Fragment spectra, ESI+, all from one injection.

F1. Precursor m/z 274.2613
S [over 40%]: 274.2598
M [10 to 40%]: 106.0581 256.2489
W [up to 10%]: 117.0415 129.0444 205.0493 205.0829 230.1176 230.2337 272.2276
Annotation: No confident match or formula. RT 524 s.

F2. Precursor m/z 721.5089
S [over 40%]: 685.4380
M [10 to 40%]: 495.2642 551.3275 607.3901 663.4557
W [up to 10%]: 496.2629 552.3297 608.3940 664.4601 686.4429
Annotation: Ion formula probably C44H70N2O4P+. Another ion of the same compound would help confirm this. Much of the strong signal is not assigned to this ion. RT 513 s.

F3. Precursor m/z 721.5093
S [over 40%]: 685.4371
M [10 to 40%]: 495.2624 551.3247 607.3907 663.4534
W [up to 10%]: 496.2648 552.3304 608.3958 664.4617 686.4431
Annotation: Ion formula probably C44H70N2O4P+. Another ion of the same compound would help confirm this. Much of the strong signal is not assigned to this ion. RT 513 s.

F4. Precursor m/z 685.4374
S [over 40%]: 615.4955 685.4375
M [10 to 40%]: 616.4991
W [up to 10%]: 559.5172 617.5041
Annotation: Ion formula probably C42H63NaO4P+. Another ion of the same compound would help confirm this. RT 524 s.

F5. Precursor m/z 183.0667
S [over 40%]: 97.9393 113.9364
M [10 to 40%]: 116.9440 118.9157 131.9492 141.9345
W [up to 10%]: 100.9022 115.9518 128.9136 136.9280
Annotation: Likely inorganic or metal-containing ion. RT 581 s.

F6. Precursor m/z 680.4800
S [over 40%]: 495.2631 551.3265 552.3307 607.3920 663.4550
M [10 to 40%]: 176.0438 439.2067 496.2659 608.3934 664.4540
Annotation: Likely Tris(2,4-di-tert-butylphenyl)phosphate, CC(C)(C)c1ccc(OP(=O)(Oc2ccc(C(C)(C)C)cc2C(C)(C)C)Oc2ccc(C(C)(C)C)cc2C(C)(C)C)c(C(C)(C)C)c1 (C42H63O4P, [M+NH4]+). Likely class: Organic phosphoric acids and derivatives. This scan alone may not settle the call. RT 514 s.
Chance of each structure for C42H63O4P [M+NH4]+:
  Tris(2,4-di-tert-butylphenyl)phosphate, CC(C)(C)c1ccc(OP(=O)(Oc2ccc(C(C)(C)C)cc2C(C)(C)C)Oc2ccc(C(C)(C)C)cc2C(C)(C)C)c(C(C)(C)C)c1: 0.75
  other: 0.25
Fragment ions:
  495.2631: C30H40O4P+ (C12H27N lost)
  551.3265: C34H48O4P+ (C8H19N lost)
  607.3920: C38H56O4P+ (C4H11N lost)
  663.4550: C42H64O4P+ (NH3 lost)

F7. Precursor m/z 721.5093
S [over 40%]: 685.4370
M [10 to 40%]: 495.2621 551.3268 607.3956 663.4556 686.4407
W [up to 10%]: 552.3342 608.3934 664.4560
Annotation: Ion formula probably C44H70N2O4P+. Another ion of the same compound would help confirm this. Much of the strong signal is not assigned to this ion. RT 508 s.

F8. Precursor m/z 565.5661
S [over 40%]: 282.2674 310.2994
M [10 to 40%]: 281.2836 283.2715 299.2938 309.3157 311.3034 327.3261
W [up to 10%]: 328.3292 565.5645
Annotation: Candidate ion formulas, none certain: C36H73N2O2+ (60% of fragment height). RT 440 s.

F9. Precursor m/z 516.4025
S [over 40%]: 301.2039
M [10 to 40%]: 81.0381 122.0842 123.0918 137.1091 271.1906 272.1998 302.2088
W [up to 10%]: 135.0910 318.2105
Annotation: Fragments with one fitting formula: 135.0910 C8H11N2+, 123.0918 C7H11N2+. RT 422 s.

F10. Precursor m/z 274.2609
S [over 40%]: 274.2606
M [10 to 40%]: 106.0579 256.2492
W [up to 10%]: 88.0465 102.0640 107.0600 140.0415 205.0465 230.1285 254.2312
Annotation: Losses from the precursor: H2O to 256.2492. RT 489 s.

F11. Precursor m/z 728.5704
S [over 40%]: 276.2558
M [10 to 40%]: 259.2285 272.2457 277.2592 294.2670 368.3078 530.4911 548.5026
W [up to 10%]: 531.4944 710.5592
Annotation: Ion formula probably C41H78NO9+. This scan alone may not settle the call. RT 427 s.

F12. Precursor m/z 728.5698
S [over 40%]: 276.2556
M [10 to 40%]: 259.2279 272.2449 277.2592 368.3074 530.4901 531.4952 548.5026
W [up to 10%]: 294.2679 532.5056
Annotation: Ion formula probably C41H78NO9+. This scan alone may not settle the call. RT 425 s.

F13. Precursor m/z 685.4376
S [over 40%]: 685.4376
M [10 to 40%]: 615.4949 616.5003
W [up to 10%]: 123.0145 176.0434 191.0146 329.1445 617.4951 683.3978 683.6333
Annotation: Ion formula probably C42H63NaO4P+. Another ion of the same compound would help confirm this. RT 522 s.

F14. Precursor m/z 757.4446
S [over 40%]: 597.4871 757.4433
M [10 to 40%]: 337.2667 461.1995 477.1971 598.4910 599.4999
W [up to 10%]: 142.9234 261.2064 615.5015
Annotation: Not annotated. RT 421 s.

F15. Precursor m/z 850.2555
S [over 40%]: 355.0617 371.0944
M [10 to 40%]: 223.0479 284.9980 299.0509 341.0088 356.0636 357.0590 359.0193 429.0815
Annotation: Ion formula probably C42H44NO18+. Another ion of the same compound would help confirm this. RT 461 s.
Fragment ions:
  223.0479: C10H9NO5+•
  357.0590: C18H13O8+
  429.0815: C21H17O10+

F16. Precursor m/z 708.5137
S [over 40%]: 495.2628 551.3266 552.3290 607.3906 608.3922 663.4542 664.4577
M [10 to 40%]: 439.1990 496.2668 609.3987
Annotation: Losses from the precursor: C2H7N to 663.4542. Candidate ion formulas, none certain: C37H76NO7P2+ (60% of fragment height). RT 509 s.

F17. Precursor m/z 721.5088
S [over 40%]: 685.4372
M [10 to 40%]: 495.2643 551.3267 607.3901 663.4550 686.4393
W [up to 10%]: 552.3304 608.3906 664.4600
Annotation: Ion formula probably C44H70N2O4P+. Another ion of the same compound would help confirm this. Much of the strong signal is not assigned to this ion. RT 510 s.

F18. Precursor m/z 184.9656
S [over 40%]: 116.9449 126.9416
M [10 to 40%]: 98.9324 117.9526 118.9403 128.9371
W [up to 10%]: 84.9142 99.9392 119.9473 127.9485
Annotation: Likely inorganic or metal-containing ion. RT 563 s.

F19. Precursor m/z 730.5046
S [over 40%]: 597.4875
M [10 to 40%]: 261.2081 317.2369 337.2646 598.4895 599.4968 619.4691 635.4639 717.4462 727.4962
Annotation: Ion formula probably C39H73NO9P+. This scan alone may not settle the call. RT 422 s.

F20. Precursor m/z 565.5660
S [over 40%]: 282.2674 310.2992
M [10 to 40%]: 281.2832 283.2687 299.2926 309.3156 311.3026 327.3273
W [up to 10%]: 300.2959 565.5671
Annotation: Candidate ion formulas, none certain: C36H73N2O2+ (56% of fragment height). If right, neutral C36H72N2O2, [M+H]+. If C36H73N2O2+: fragment formulas: 327.3273 C21H43O2+, 309.3156 C21H41O+, 281.2832 C19H37O+. RT 444 s.

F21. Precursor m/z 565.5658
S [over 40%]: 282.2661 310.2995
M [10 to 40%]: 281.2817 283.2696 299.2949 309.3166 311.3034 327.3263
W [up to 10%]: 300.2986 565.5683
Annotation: Candidate ion formulas, none certain: C36H73N2O2+ (50% of fragment height). RT 442 s.

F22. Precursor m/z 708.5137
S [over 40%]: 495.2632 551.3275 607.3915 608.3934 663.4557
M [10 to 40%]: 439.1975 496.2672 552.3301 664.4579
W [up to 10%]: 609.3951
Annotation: Losses from the precursor: C2H7N to 663.4557. Candidate ion formulas, none certain: C44H71NO4P+ (64% of fragment height). RT 507 s.

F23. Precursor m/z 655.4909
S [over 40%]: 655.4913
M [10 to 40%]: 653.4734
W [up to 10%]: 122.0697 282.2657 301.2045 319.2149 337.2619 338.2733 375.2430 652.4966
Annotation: Unassigned. RT 434 s.

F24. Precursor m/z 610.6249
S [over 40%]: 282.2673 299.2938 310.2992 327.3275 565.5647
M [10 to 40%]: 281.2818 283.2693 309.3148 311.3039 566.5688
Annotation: Losses from the precursor: C2H7N to 565.5647. Candidate ion formulas, none certain: C38H80N3O2+ (63% of fragment height). RT 444 s.

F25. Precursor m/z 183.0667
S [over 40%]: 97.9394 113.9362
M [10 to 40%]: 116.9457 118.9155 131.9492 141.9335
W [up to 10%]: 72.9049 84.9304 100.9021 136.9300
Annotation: Likely inorganic or metal-containing ion. RT 585 s.

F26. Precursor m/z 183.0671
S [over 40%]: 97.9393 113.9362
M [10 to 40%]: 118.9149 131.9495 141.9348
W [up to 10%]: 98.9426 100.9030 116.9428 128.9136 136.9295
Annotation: Likely inorganic or metal-containing ion. RT 582 s.

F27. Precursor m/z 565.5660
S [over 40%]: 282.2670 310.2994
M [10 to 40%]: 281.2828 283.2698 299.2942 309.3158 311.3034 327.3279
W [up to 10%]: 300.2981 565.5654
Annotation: Candidate ion formulas, none certain: C36H73N2O2+ (50% of fragment height). RT 447 s.

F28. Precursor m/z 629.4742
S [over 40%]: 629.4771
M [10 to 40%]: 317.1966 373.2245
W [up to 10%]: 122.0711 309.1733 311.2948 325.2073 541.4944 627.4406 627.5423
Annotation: Fragments with one fitting formula: 122.0711 C6H8N3+. RT 457 s.

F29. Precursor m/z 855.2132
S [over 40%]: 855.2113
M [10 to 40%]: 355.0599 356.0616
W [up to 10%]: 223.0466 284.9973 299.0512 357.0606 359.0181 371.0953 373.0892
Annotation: Ion formula C42H40NaO18+; adduct and structure open. This scan alone may not settle the call. RT 461 s.
Fragment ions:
  299.0512: C14H12NaO6+
  357.0606: C18H13O8+
  373.0892: C17H18NaO8+
  855.2113: C42H40NaO18+ (precursor)

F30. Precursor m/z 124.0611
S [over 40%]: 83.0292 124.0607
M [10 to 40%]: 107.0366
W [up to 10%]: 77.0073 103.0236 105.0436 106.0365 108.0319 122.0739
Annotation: Ion formula probably C3H10NO4+. This scan alone may not settle the call. RT 556 s.

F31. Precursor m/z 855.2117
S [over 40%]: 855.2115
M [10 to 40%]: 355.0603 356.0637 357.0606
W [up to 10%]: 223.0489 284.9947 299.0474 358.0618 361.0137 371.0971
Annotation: Ion formula probably C42H40NaO18+. RT 459 s.
Fragment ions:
  284.9947: C3H9O15+
  357.0606: C18H13O8+
  371.0971: C16H19O10+
  855.2115: C42H40NaO18+ (precursor)

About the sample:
Sample origin: Agaricus albolutescens
MS platform: impact HD
Extract: methanol
Material: mushroom fruiting body tissue
Setting: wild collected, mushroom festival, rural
Dataset: Mount Pisgah Mushrooms 2019 Samples
Repository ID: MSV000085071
